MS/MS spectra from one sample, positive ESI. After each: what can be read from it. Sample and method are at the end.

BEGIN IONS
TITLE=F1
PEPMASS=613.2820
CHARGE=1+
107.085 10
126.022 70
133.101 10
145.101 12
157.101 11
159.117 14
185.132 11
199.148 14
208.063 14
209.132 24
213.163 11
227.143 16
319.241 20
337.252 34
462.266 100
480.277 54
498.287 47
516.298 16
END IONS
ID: Composition C26H49N2O10S2+; not identified further. Class: Steroids and steroid derivatives. Confidence 0.97. Retention time: 5.4 min.
Peaks: 516.298 C26H46NO7S+ | 227.143 C16H19O+ | 213.163 C16H21+ | 208.063 C7H14NO4S+ | 199.148 C15H19+ | 185.132 C14H17+ | 159.117 C12H15+ | 157.101 C12H13+ | 145.101 C11H13+ | 133.101 C10H13+ | 126.022 C2H8NO3S+ | 107.085 C8H11+

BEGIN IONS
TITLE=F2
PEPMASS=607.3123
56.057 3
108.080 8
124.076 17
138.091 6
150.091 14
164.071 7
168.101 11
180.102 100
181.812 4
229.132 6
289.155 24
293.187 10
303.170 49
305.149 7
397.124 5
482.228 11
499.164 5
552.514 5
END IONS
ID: Ion C33H43N4O7+, likely [M+H]+ of C33H42N4O7; structure open. Class: Tetrapyrroles and derivatives. Confidence 0.83. Retention time: 5.4 min.
Peaks: 482.228 C26H32N3O6+ | 305.149 C16H21N2O4+ | 303.170 C17H23N2O3+ | 293.187 C19H23N3+• | 289.155 C16H21N2O3+ | 180.102 C10H14NO2+ | 168.101 C9H14NO2+ | 164.071 C9H10NO2+ | 150.091 C9H12NO+ | 138.091 C8H12NO+ | 124.076 C7H10NO+ | 108.080 C7H10N+

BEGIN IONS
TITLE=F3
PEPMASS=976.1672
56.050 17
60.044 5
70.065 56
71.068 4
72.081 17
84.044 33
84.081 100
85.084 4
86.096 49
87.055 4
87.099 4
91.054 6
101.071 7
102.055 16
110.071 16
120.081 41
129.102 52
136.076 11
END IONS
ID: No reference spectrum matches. No formula scored well. Low-mass fragments fit 136.076 C8H10NO+, 129.102 C6H13N2O+, 120.081 C8H10N+, 110.071 C5H8N3+, 102.055 C4H8NO2+, 101.071 C4H9N2O+, 91.054 C7H7+, 86.096 C5H12N+, 84.081 C5H10N+, 84.044 C4H6NO+, 72.081 C4H10N+, 70.065 C4H8N+, 60.044 C2H6NO+, 56.050 C3H6N+. Often a marker: 120.081 (phenylalanine immonium), 110.071 (histidine immonium), 86.096 (leucine or isoleucine immonium); isomers are possible. Retention time: 5.4 min.

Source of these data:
Organism: Mus musculus
Mass spectrometer: Q Exactive
Study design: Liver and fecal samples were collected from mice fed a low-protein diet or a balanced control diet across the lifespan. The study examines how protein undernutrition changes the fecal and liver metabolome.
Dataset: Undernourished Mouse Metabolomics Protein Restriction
